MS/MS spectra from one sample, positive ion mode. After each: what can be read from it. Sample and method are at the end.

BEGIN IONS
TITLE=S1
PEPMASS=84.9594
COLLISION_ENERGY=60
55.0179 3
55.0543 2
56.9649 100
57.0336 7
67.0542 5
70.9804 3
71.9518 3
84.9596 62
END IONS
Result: Reads as inorganic or metal-containing ion. (p = 0.80). It comes off at 404 s.

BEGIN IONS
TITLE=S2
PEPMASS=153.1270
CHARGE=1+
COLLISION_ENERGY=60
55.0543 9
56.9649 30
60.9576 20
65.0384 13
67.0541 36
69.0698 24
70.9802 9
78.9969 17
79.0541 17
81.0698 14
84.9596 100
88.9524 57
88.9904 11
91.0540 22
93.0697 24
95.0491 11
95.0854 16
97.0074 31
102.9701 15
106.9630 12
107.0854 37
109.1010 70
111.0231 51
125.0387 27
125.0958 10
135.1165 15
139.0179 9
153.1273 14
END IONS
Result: C10H17O+; most likely C10H16O as [M+H]+. No structure assigned. Some main peaks are unassigned, so the spectrum may be mixed. The spectrum may be mixed. It comes off at 404 s.

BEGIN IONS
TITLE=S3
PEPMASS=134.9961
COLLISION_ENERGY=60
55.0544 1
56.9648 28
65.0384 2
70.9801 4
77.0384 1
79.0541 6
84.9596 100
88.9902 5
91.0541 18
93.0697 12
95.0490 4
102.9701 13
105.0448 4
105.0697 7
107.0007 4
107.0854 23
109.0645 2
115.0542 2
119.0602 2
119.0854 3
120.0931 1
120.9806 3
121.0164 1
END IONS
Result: Probably not a sample metabolite as such: calcium adduct ion, CaC2H7O4+. (p = 0.78) The spectrum may be mixed. It comes off at 408 s.

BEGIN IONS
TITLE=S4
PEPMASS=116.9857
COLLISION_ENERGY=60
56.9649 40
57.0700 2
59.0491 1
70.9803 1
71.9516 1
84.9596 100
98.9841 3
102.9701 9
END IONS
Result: Reads as inorganic or metal-containing ion. (p = 0.80). It comes off at 409 s.

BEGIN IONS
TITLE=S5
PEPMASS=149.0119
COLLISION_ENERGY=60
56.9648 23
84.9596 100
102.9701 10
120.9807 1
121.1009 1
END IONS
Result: Probably not a sample metabolite as such: calcium adduct ion, CaC3H9O4+. (p = 0.96). It comes off at 410 s.

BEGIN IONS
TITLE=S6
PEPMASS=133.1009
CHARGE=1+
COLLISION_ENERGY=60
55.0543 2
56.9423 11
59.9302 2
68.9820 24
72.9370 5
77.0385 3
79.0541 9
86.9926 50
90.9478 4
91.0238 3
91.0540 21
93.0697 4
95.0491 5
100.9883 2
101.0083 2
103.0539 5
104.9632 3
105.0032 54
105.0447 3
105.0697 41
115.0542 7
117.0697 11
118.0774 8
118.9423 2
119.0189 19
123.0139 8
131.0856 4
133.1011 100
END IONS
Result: Ion formula C10H13+; adduct and structure open. Another ion of the same compound would help confirm this. The spectrum may be mixed. It comes off at 410 s.

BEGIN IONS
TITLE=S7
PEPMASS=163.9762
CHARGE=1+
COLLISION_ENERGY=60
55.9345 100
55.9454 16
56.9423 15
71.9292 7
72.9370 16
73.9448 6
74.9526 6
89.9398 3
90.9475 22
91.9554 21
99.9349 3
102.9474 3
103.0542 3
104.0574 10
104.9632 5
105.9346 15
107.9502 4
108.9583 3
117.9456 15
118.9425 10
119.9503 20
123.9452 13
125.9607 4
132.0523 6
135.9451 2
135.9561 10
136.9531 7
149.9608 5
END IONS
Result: Reads as inorganic or metal-containing ion. (p = 0.80). It comes off at 410 s.

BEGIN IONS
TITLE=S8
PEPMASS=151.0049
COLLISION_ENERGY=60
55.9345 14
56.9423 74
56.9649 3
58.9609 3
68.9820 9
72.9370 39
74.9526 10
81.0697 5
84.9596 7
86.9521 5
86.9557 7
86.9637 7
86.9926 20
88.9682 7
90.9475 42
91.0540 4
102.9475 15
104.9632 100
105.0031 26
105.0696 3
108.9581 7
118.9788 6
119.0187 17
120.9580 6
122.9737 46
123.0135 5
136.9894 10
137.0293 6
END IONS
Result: Reads as inorganic or metal-containing ion. (p = 0.80). It comes off at 410 s.

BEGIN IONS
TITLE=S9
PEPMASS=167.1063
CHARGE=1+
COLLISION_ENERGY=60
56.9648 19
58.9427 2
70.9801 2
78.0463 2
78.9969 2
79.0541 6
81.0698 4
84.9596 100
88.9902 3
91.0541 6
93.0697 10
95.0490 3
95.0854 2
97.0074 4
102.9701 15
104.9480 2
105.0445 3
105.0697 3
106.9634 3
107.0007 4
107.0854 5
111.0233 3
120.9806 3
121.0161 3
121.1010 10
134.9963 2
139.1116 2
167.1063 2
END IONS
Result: C10H15O2+; most likely C10H14O2 as [M+H]+. No structure assigned. Some main peaks are unassigned, so the spectrum may be mixed. The spectrum may be mixed. It comes off at 411 s.

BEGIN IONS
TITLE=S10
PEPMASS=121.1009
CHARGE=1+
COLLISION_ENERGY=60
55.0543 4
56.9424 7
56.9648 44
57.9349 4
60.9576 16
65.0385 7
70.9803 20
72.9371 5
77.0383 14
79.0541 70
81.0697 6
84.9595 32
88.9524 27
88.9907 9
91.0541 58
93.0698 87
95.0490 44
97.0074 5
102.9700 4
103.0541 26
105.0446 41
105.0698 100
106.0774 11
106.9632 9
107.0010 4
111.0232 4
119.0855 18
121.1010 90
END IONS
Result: Ion formula C9H13+; adduct and structure open. This scan alone may not settle the call. (p = 0.97). It comes off at 412 s.
Peak assignments: 121.1010 precursor; 106.0774 C8H10+•; 105.0698 C8H9+ (CH4 lost); 93.0698 C7H9+ (C2H4 lost); 91.0541 C7H7+ (C2H6 lost); 81.0697 C6H9+ (C3H4 lost); 79.0541 C6H7+ (C3H6 lost); 77.0383 C6H5+ (C3H8 lost); 65.0385 C5H5+ (C4H8 lost); 55.0543 C4H7+ (C5H6 lost)
Candidates for C9H14O [M+H-H2O]+, with the chance of each: 2,4,6-trimethylcyclohexa-2,4-dien-1-ol, CC1=CC(C)C(O)C(C)=C1: 0.13; 4,6,6-trimethylcyclohexa-2,4-dien-1-ol, CC1=CC(C)(C)C(O)C=C1: 0.08; 1,4,6-trimethylcyclohexa-2,4-dien-1-ol, CC1=CC(C)C(C)(O)C=C1: 0.04; 1,2,3,4-tetramethylcyclopenta-2,4-dien-1-ol, CC1=CC(C)(O)C(C)=C1C: 0.03; something else: 0.72

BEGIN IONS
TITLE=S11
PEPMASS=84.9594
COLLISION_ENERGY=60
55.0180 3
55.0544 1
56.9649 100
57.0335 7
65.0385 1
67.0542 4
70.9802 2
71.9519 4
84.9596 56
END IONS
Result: Reads as inorganic or metal-containing ion. (p = 0.80). It comes off at 413 s.

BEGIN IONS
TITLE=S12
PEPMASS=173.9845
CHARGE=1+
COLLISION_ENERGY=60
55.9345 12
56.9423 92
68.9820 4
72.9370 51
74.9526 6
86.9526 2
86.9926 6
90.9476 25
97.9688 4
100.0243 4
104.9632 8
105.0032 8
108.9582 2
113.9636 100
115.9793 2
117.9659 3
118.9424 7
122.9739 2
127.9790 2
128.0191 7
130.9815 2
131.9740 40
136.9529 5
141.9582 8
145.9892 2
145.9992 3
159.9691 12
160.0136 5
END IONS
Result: Reads as inorganic or metal-containing ion. (p = 0.80). It comes off at 414 s.

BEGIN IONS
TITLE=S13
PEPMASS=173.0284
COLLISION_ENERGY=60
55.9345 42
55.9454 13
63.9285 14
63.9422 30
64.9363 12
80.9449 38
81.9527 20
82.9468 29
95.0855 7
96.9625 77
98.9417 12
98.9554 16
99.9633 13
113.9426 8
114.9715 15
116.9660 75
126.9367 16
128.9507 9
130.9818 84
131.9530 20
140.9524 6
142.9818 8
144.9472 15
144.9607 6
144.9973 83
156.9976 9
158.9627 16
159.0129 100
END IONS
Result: Reads as inorganic or metal-containing ion. (p = 0.80) The spectrum may be mixed. It comes off at 414 s.

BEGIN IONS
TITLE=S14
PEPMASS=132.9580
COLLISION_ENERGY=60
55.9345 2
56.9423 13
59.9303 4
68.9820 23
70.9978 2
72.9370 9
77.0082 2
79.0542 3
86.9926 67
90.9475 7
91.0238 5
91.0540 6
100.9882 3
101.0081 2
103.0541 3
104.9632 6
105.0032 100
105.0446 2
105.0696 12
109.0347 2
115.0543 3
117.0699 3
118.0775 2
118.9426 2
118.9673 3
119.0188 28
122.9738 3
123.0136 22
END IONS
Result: Unassigned. The spectrum may be mixed. It comes off at 415 s.

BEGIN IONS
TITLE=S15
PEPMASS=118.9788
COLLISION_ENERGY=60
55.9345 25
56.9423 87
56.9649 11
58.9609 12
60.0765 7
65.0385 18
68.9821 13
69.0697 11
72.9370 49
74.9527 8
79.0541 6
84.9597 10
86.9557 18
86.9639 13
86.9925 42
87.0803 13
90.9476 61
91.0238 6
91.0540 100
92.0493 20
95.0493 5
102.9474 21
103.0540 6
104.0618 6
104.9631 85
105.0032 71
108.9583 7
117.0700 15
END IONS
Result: Reads as inorganic or metal-containing ion. (p = 0.80). It comes off at 415 s.

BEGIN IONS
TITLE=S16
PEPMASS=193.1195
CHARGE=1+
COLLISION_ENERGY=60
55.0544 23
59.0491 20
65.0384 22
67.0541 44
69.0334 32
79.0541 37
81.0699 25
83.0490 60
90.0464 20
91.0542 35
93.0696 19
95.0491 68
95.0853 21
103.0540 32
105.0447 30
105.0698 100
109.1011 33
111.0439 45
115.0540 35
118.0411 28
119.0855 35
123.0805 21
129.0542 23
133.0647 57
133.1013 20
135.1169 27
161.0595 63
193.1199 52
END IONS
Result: C10H18NaO2+; most likely C10H18O2 as [M+Na]+. No structure assigned. (p = 0.74). It comes off at 416 s.
Peak assignments: 193.1199 precursor; 135.1169 C10H15+ (H3NaO2 lost); 133.1013 C10H13+ (H5NaO2 lost); 123.0805 C8H11O+ (C2H7NaO lost); 119.0855 C9H11+ (CH7NaO2 lost); 109.1011 C8H13+ (C2H5NaO2 lost); 105.0698 C8H9+ (C2H9NaO2 lost); 95.0853 C7H11+ (C3H7NaO2 lost); 95.0491 C6H7O+ (C4H11NaO lost); 93.0696 C7H9+; 91.0542 C7H7+; 83.0490 C5H7O+; 81.0699 C6H9+; 79.0541 C6H7+; 69.0334 C4H5O+; 67.0541 C5H7+; 65.0384 C5H5+; 59.0491 C3H7O+; 55.0544 C4H7+
Candidates for C10H18O2 [M+Na]+, with the chance of each: Sobrerol, CC1=CCC(C(C)(C)O)CC1O: 0.41; 2-exo-hydroxy-1,8-cineole, CC1(C)OC2(C)CCC1CC2O: 0.07; 1,7,7-trimethylbicyclo[2.2.1]heptane-2,3-diol, CC1(C)C2CCC1(C)C(O)C2O: 0.04; 2-[(1S)-4-(hydroxymethyl)cyclohex-3-en-1-yl]propan-2-ol, CC(C)(O)C1CC=C(CO)CC1: 0.03; CC1(C)C2CC(O)C(C)(O)C1C2: 0.03; something else: 0.42

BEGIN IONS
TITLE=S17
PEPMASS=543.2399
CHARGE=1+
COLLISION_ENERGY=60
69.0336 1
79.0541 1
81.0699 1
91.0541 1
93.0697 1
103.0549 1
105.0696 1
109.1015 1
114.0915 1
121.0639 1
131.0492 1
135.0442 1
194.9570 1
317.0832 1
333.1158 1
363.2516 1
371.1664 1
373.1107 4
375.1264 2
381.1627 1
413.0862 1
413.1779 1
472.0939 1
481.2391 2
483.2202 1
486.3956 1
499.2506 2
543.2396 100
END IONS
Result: Tentative composition C24H40NaO12+. (p = 0.55). It comes off at 416 s.
Peak assignments: 543.2396 precursor; 499.2506 C23H40NaO10+ (CO2 lost); 483.2202 C22H36NaO10+ (C2H4O2 lost); 481.2391 C23H38NaO9+ (CH2O3 lost); 413.1779 C18H30NaO9+; 375.1264 C14H24NaO10+; 373.1107 C14H22NaO10+; 371.1664 C16H28NaO8+; 363.2516 C22H35O4+; 333.1158 C12H22NaO9+; 317.0832 C11H18NaO9+; 135.0442 C8H7O2+; 131.0492 C9H7O+; 121.0639 C8H9O+; 109.1015 C8H13+; 105.0696 C8H9+; 103.0549 C8H7+; 93.0697 C7H9+; 91.0541 C7H7+; 81.0699 C6H9+; 79.0541 C6H7+; 69.0336 C4H5O+

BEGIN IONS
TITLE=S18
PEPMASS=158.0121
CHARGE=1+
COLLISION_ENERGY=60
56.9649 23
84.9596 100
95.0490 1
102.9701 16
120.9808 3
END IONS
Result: Reads as inorganic or metal-containing ion. (p = 0.80). It comes off at 416 s.

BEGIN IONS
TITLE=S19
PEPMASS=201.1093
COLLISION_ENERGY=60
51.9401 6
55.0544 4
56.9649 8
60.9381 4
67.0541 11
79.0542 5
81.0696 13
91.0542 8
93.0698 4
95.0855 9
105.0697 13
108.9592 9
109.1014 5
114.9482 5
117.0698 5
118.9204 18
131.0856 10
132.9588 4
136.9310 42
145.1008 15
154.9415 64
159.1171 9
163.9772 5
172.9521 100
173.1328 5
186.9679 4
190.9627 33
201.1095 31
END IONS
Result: Reads as inorganic or metal-containing ion. (p = 0.80). It comes off at 416 s.

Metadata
Acquired on: Thermo Q Exactive Orbitrap
Sample metadata: method: positive mode; run type: pooled QC; chromatography: Reversed phase; ACQUITY UPLC BEH C18 (100 x 2.1mm,1.7um); material: Plant
Study: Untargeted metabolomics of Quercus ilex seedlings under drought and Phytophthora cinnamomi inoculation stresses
